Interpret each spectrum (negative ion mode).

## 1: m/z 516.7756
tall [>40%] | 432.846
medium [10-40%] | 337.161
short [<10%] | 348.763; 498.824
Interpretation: Likely inorganic or metal-containing ion. Estimated probability 0.65. The spectrum may be mixed. RT 11.3 min. Collision energy 35.

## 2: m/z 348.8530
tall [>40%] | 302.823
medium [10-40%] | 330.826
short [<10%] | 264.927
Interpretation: Likely inorganic or metal-containing ion. Estimated probability 0.65. RT 11.4 min. Collision energy 35.

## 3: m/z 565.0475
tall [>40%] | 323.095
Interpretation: Tentative composition C15H23N2O17P2-. This scan alone may not settle the call. Estimated probability 0.77. RT 11.2 min. Collision energy 35.
Candidates for C15H24N2O17P2 [M-H]-, with the chance of each: Uridine diphosphate glucose, O=c1nc(O)ccn1C1OC(COP(=O)(O)OP(=O)(O)OC2OC(CO)C(O)C(O)C2O)C(O)C1O, p=0.34; not listed, p=0.66

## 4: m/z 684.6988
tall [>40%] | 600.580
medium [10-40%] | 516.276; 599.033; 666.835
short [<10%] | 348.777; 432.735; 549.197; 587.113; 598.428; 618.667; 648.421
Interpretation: Likely inorganic or metal-containing ion. Estimated probability 0.65. RT 11.3 min. Collision energy 35.

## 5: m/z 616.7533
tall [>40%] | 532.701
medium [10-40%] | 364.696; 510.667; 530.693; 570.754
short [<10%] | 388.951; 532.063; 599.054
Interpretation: Likely inorganic or metal-containing ion. Estimated probability 0.65. RT 11.2 min. Collision energy 35.

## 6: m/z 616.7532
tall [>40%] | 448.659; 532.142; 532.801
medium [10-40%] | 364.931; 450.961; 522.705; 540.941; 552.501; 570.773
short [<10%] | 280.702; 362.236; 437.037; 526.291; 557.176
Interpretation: Likely inorganic or metal-containing ion. Estimated probability 0.65. RT 11.2 min. Collision energy 35.

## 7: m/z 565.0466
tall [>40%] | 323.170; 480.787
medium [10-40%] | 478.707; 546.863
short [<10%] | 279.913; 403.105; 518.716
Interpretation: Tentative composition C15H23N2O17P2-. This scan alone may not settle the call. Some main peaks are unassigned, so the spectrum may be mixed. RT 11.3 min. Collision energy 35.

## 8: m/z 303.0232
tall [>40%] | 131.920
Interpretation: Likely inorganic or metal-containing ion. Estimated probability 0.65. RT 11.6 min. Collision energy 35.

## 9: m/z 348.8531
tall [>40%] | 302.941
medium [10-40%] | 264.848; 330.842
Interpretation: Likely inorganic or metal-containing ion. Estimated probability 0.65. RT 11.4 min. Collision energy 35.

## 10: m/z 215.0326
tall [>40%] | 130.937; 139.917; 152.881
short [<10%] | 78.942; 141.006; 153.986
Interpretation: Tentative composition C5H12O7P-. Some main peaks are unassigned, so the spectrum may be mixed. RT 11.6 min. Collision energy 35.

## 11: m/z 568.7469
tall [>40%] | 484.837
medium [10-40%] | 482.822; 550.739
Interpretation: Likely inorganic or metal-containing ion. Estimated probability 0.65. RT 11.4 min. Collision energy 35.

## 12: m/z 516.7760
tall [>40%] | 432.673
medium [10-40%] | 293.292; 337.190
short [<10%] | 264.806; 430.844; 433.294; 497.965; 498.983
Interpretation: Likely inorganic or metal-containing ion. Estimated probability 0.65. The spectrum may be mixed. RT 11.3 min. Collision energy 35.

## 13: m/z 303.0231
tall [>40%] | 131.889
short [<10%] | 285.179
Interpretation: Likely inorganic or metal-containing ion. Estimated probability 0.65. RT 11.7 min. Collision energy 35.

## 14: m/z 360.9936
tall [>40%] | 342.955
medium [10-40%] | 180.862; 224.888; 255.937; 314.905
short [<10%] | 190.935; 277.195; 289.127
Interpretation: Likely inorganic or metal-containing ion. Estimated probability 0.65. RT 11.5 min. Collision energy 35.

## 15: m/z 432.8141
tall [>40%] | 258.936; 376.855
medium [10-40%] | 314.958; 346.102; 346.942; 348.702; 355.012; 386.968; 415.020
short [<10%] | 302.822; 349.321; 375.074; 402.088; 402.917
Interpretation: Likely inorganic or metal-containing ion. Estimated probability 0.65. RT 11.3 min. Collision energy 35.

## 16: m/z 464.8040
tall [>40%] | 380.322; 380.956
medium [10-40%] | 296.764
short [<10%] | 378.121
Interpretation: Likely inorganic or metal-containing ion. Estimated probability 0.65. RT 11.1 min. Collision energy 35.

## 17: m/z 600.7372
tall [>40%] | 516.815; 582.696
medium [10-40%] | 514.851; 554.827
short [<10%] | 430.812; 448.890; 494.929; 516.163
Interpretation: Likely inorganic or metal-containing ion. Estimated probability 0.65. RT 11.3 min. Collision energy 35.

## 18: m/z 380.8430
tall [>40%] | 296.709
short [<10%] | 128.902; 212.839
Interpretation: Likely inorganic or metal-containing ion. Estimated probability 0.65. RT 11.1 min. Collision energy 35.

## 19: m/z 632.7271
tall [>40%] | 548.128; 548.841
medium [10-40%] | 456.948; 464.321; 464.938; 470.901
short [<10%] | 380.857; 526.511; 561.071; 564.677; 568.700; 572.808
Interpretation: Likely inorganic or metal-containing ion. Estimated probability 0.65. RT 11.1 min. Collision energy 35.

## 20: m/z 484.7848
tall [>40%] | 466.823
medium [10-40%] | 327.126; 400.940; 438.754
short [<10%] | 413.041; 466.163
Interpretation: Likely inorganic or metal-containing ion. Estimated probability 0.65. RT 11.4 min. Collision energy 35.

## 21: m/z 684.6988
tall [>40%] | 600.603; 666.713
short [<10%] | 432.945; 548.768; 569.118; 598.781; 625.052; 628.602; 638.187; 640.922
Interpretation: Likely inorganic or metal-containing ion. Estimated probability 0.65. RT 11.4 min. Collision energy 35.

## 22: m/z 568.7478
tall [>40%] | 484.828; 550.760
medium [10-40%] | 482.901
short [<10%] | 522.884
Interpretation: Likely inorganic or metal-containing ion. Estimated probability 0.65. RT 11.4 min. Collision energy 35.

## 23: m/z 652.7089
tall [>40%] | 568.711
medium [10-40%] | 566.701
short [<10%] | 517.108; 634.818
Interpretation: Likely inorganic or metal-containing ion. Estimated probability 0.65. RT 11.4 min. Collision energy 35.

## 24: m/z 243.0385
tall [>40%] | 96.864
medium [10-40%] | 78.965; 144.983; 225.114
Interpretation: Likely inorganic or metal-containing ion. Estimated probability 0.65. RT 11.7 min. Collision energy 35.

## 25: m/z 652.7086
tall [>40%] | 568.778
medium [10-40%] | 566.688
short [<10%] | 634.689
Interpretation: Likely inorganic or metal-containing ion. Estimated probability 0.65. RT 11.4 min. Collision energy 35.

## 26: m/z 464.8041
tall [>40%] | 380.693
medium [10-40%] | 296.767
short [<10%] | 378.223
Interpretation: Likely inorganic or metal-containing ion. Estimated probability 0.65. RT 11.1 min. Collision energy 35.

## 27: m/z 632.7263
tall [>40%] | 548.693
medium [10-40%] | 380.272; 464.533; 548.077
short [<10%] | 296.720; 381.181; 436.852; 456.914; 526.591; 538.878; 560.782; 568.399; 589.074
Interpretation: Likely inorganic or metal-containing ion. Estimated probability 0.65. RT 11.1 min. Collision energy 35.

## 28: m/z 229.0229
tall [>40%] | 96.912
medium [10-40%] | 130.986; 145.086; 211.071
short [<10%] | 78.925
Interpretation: Likely inorganic or metal-containing ion. Estimated probability 0.65. RT 11.6 min. Collision energy 35.

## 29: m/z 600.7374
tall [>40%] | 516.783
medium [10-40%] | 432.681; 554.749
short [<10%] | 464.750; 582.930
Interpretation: Likely inorganic or metal-containing ion. Estimated probability 0.65. RT 11.2 min. Collision energy 35.

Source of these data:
Listed for the study as a whole: Petroselinum crispum, blank sample
MS platform: LTQ-FT (Thermo Fisher Scientific)
Sample metadata: cultivar: Paramount; organism: Petroselinum crispum; tissue: root; treatment: cultivation shelf grown, 34S labeled
Project: LC-MS analysis of parsley
